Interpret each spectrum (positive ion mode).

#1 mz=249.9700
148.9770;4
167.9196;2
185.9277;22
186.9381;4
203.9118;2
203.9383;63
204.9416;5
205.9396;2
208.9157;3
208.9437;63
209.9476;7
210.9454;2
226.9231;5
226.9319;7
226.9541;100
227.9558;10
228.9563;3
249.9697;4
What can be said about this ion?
Reads as inorganic or metal-containing ion. Retention 477 s.

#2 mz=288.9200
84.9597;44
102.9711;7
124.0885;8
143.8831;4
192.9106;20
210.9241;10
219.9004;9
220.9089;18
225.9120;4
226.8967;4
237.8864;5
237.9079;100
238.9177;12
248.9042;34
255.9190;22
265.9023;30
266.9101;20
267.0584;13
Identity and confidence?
Reads as inorganic or metal-containing ion. Retention 478 s.

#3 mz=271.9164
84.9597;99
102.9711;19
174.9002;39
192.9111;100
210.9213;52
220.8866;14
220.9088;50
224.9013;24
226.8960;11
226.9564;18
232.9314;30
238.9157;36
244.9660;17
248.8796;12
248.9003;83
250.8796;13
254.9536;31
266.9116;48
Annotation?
Reads as inorganic or metal-containing ion. Retention 478 s.

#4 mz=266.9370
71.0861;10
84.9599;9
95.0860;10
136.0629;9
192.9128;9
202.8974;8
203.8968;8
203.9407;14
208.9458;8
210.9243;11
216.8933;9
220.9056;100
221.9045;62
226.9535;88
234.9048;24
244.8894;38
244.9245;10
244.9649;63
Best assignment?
Reads as inorganic or metal-containing ion. Retention 479 s.

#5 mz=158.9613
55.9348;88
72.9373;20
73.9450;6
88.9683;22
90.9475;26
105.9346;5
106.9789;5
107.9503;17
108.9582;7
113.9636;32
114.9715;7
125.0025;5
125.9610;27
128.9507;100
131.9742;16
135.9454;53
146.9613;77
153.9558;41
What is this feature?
Reads as inorganic or metal-containing ion. Retention 479 s.

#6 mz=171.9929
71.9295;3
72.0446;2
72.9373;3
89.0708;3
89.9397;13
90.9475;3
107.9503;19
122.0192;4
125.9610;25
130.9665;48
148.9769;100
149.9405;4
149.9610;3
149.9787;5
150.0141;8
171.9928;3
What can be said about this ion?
Reads as inorganic or metal-containing ion. Retention 479 s.

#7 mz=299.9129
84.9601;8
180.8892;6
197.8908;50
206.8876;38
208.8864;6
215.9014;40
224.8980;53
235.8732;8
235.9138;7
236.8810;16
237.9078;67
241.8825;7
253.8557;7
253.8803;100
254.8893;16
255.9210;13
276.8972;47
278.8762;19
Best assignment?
Reads as inorganic or metal-containing ion. Retention 480 s.

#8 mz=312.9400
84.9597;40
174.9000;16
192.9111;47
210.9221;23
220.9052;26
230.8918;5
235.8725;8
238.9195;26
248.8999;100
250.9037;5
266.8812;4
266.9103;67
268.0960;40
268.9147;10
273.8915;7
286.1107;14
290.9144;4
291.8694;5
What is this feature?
Reads as inorganic or metal-containing ion. Retention 480 s.

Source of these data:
Instrument: Q Exactive
Preparation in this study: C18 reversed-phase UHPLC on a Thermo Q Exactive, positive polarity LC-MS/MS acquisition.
Method: C18 RP-UHPLC, positive mode, Q Exactive
Run type: pooled QC
Title: ONR HumanStudy
